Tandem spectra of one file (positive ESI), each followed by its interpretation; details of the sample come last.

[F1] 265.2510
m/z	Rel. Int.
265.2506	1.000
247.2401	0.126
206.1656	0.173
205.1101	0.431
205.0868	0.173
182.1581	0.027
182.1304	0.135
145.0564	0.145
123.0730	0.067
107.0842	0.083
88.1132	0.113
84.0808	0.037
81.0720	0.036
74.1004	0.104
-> Losses from the precursor: H2O to 247.2401. Retention time: 181 s.

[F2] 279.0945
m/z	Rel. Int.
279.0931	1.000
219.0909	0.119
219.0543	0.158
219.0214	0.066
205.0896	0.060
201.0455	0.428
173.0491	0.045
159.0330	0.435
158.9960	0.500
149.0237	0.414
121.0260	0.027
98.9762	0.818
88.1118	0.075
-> The ion is C18H16OP+. Some main peaks are unassigned, so the spectrum may be mixed. Retention time: 181 s.

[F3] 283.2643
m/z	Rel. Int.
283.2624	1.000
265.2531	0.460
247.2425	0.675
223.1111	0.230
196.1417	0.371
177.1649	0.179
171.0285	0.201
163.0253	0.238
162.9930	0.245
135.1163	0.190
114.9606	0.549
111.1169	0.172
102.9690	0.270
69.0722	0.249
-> Ion formula probably C18H35O2+. Possibly formed in the source. Some main peaks are unassigned, so the spectrum may be mixed. Retention time: 181 s.

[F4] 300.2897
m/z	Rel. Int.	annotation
300.2895	0.172	C18H38NO2+ precursor
283.2621	1.000	C18H35O2+ loss of NH3
283.1906	0.051
283.1776	0.106
265.2533	0.404	C18H33O+ loss of H2O + NH3
247.2411	0.259	C18H31+ loss of 2 H2O + NH3
185.1551	0.052
181.1566	0.064
163.1483	0.072	C12H19+
149.1314	0.049
139.1085	0.050
135.1171	0.073	C10H15+
83.0869	0.064
55.0572	0.060
-> Ion formula probably C18H38NO2+. Another ion of the same compound would help confirm this. Confidence 0.89. Retention time: 181 s.

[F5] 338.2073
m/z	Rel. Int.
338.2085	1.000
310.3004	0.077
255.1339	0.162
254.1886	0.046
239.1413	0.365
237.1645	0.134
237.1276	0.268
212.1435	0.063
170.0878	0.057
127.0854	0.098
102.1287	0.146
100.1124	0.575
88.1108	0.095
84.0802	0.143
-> By mass alone: 102.1287 C6H16N+, 100.1124 C6H14N+, 84.0802 C5H10N+. Possible markers: 84.0802 (lysine or pipecolate immonium). Ranked ion formulas (unconfirmed): C17H28N3O4+ 0.27. Retention time: 181 s.

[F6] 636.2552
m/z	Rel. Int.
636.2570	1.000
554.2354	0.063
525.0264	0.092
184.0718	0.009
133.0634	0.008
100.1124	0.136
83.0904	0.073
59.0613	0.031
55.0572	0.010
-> By mass alone: 100.1124 C6H14N+, 59.0613 C2H7N2+. Retention time: 182 s.

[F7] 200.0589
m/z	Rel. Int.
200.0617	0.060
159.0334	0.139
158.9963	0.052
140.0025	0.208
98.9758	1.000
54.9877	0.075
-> Probably not a sample metabolite as such: calcium adduct ion, CaC7H14NO3+. Confidence 0.58. Retention time: 183 s.

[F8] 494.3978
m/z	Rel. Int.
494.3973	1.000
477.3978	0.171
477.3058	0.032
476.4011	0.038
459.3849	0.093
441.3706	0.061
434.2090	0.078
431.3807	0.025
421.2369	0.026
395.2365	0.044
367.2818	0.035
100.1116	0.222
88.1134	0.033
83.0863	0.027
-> By mass alone: 100.1116 C6H14N+, 83.0863 C6H11+. Ranked ion formulas (unconfirmed): C33H52NO2+ 0.25. Retention time: 184 s.

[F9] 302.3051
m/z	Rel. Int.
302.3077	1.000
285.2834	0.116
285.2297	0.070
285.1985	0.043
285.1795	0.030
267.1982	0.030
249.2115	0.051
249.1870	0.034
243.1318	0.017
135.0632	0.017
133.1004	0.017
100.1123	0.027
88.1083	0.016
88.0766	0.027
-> Ion formula probably C18H40NO2+. Retention time: 186 s.

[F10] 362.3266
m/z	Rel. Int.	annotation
362.3271	0.151	C20H44NO4+ precursor
345.3006	0.513	C20H41O4+ loss of NH3
327.2901	1.000	C20H39O3+ loss of H2O + NH3
271.2628	0.068	C17H35O2+ loss of C3H9NO2
253.2536	0.259	C17H33O+
95.0865	0.045	C7H11+
71.0877	0.042
57.0733	0.042
-> Likely the lipid MG 17:0 (C20H40O4, [M+NH4]+). Confidence 0.83. Retention time: 186 s.

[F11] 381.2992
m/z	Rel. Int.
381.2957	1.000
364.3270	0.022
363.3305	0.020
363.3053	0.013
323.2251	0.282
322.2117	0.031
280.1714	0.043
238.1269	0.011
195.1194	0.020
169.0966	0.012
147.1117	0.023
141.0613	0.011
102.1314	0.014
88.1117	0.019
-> Ion formula probably C21H42NaO4+. Another ion of the same compound would help confirm this. Retention time: 186 s.

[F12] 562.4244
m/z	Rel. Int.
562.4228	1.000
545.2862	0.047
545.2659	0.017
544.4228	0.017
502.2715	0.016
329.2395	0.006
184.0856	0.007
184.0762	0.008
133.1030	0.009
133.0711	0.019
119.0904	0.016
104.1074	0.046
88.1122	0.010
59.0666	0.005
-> By mass alone: 104.1074 C5H14NO+, 88.1122 C5H14N+. Possible markers: 104.1074 (choline). Retention time: 187 s.

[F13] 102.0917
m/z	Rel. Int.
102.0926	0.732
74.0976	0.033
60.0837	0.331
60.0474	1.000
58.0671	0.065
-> Ion formula probably C5H12NO+. Retention time: 188 s.

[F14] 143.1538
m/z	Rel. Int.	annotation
143.1542	1.000	C8H19N2+ precursor
102.0908	0.021
101.1073	0.107	C5H13N2+ loss of C3H6
84.0809	0.038	C5H10N+ loss of C3H9N
83.0546	0.006
60.0475	0.006
59.0644	0.096
-> Likely formula C8H18N2 ([M+H]+, ion C8H19N2+). Class: Organonitrogen compounds. Confidence 0.87. Retention time: 188 s.
Structure candidates for C8H18N2 [M+H]+, most likely first: N,N'-di(propan-2-yl)ethene-1,2-diamine, CC(C)NC=CNC(C)C 6% | N,N'-di(propan-2-yl)ethanimidamide, CC(=NC(C)C)NC(C)C 6% | something else 88%

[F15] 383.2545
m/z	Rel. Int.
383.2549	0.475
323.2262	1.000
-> Ion formula probably C20H40KO4+. Another ion of the same compound would help confirm this. Some main peaks are unassigned, so the spectrum may be mixed. Retention time: 189 s.

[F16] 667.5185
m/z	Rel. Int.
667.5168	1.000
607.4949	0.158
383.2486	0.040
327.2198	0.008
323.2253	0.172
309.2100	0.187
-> Losses from the precursor: C2H4O2 to 607.4949. Ranked ion formulas (unconfirmed): C36H77O6P2+ 0.22. Retention time: 190 s.

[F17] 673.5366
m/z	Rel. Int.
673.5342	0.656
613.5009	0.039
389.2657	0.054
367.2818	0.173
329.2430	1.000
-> Ranked ion formulas (unconfirmed): C37H73N2O8+ 0.18. Retention time: 190 s.

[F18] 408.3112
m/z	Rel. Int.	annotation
408.3068	0.475	C24H42NO4+ precursor
391.2830	0.638	C24H39O4+ loss of NH3
367.2844	0.143	C22H39O4+ loss of C2H3N
362.3006	0.142
350.3085	0.056
279.1581	0.094	C16H23O4+
266.1737	0.107	C15H24NO3+
250.1773	0.418
248.1640	0.063	C15H22NO2+
221.1751	0.368	C11H25O4+
206.1553	0.055	C13H20NO+
167.0345	0.121	C8H7O4+
149.0233	1.000	C8H5O3+
81.0201	0.047
-> Likely formula C24H38O4 ([M+NH4]+, ion C24H42NO4+). Class: Benzene and substituted derivatives. Confidence 0.85. Retention time: 191 s.
Structure candidates for C24H38O4 [M+NH4]+, most likely first: Bis(2-ethylhexyl) terephthalate, CCCCC(CC)COC(=O)c1ccc(C(=O)OCC(CC)CCCC)cc1 30% | bis(2-ethylhexyl) benzene-1,3-dicarboxylate, CCCCC(CC)COC(=O)c1cccc(C(=O)OCC(CC)CCCC)c1 9% | dioctyl benzene-1,4-dicarboxylate, CCCCCCCCOC(=O)c1ccc(C(=O)OCCCCCCCC)cc1 6% | bis(6-methylheptyl) benzene-1,3-dicarboxylate, CC(C)CCCCCOC(=O)c1cccc(C(=O)OCCCCCC(C)C)c1 4% | dioctyl benzene-1,3-dicarboxylate, CCCCCCCCOC(=O)c1cccc(C(=O)OCCCCCCCC)c1 4% | something else 47%

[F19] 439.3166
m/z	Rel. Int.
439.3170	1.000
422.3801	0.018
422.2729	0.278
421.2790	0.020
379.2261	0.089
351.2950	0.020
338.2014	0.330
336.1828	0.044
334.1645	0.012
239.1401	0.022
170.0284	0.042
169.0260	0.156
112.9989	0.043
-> Ion formula probably C22H48O6P+. Retention time: 191 s.

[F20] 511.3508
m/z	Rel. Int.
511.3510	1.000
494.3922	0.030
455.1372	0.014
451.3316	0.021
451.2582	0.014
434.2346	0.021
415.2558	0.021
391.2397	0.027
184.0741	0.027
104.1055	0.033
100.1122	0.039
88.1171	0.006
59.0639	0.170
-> Losses from the precursor: C2H4O2 to 451.3316. By mass alone: 100.1122 C6H14N+. Retention time: 192 s.

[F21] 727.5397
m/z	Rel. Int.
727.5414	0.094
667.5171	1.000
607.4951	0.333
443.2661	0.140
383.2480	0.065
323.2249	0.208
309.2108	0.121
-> Losses from the precursor: C2H4O2 to 667.5171. Ranked ion formulas (unconfirmed): C40H76N2O7P+ 0.19; C38H81O8P2+ 0.17. Retention time: 193 s.

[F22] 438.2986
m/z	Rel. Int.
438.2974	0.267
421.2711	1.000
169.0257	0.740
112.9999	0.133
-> Losses from the precursor: NH3 to 421.2711. Ranked ion formulas (unconfirmed): C21H45NO6P+ 0.79. Assuming C21H45NO6P+: peaks explained: 421.2711 C21H42O6P+, 169.0257 C4H10O5P+, 112.9999 CH6O4P+. Retention time: 195 s.

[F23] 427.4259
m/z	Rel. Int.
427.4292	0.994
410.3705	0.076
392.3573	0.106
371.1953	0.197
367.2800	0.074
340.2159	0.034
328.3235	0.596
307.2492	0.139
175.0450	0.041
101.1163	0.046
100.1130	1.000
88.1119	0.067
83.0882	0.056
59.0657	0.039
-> By mass alone: 100.1130 C6H14N+, 88.1119 C5H14N+. Retention time: 196 s.

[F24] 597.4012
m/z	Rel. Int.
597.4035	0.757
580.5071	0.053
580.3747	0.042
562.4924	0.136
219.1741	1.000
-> Ranked ion formulas (unconfirmed): C34H53N4O5+ 0.14. Retention time: 198 s.

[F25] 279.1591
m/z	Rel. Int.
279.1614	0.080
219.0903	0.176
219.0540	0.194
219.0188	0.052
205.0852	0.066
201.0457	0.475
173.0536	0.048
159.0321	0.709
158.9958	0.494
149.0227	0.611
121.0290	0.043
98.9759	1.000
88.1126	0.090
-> Probably not a sample metabolite as such: calcium adduct ion, CaC10H27N2O4+. Confidence 0.73. Retention time: 199 s.

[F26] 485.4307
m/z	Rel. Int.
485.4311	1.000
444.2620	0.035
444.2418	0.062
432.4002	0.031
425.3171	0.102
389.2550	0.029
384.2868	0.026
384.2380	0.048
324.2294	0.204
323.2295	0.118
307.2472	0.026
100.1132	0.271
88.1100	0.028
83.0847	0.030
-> By mass alone: 83.0847 C6H11+. Retention time: 199 s.

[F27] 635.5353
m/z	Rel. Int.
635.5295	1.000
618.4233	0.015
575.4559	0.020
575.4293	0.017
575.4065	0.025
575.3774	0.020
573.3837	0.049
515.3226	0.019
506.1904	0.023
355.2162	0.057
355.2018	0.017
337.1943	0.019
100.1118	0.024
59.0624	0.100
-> By mass alone: 100.1118 C6H14N+. Retention time: 200 s.

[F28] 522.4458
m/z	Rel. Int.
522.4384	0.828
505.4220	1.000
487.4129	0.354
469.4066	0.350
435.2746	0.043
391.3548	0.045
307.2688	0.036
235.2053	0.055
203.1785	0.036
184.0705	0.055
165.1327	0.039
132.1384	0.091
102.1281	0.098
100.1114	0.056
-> By mass alone: 132.1384 C7H18NO+, 102.1281 C6H16N+, 100.1114 C6H14N+. Retention time: 203 s.

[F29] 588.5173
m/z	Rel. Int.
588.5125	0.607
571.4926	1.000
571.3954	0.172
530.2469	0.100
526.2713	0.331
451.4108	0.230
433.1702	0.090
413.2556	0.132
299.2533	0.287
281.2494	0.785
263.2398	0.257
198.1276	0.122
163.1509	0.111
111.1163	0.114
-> Losses from the precursor: NH3 to 571.4926. By mass alone: 111.1163 C8H15+. Retention time: 203 s.

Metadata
Sample origin: Homo sapiens
Material: plasma
Method: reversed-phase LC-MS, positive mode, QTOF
Clinical group: scleroderma with PAH
Treatment: peak exercise
Dataset: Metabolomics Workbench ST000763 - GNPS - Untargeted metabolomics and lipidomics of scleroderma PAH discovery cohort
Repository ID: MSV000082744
